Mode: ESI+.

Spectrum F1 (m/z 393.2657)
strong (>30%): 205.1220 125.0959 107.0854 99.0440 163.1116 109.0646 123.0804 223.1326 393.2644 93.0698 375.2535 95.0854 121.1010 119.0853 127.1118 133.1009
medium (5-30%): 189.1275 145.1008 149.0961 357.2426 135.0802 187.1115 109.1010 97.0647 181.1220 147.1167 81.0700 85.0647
Main product ions: 205.1220 C13H17O2+, 125.0959 C8H13O+, 107.0854 C8H11+, 99.0440 C5H7O2+. Ion formula probably C23H37O5+. Estimated probability 0.79. RT 288 s.

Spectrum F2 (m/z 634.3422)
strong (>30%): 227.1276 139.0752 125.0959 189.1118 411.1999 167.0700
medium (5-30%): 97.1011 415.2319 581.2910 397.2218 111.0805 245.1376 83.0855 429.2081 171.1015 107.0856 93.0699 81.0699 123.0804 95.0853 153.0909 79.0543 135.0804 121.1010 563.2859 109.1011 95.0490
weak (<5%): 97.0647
Ion formula probably C30H52NO13+. Estimated probability 0.69. RT 288 s.

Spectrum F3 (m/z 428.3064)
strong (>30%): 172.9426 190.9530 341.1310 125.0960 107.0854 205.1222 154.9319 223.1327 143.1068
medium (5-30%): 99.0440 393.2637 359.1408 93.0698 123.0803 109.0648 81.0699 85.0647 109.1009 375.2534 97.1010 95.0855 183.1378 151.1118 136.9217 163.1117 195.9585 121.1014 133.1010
By mass alone: 143.1068 C8H15O2+, 125.0960 C8H13O+, 107.0854 C8H11+, 99.0440 C5H7O2+, 93.0698 C7H9+. RT 288 s.

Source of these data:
Source given for the study: Homo sapiens
Acquired on: Q Exactive
Run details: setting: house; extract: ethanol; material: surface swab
Title: Homechem LCMS data
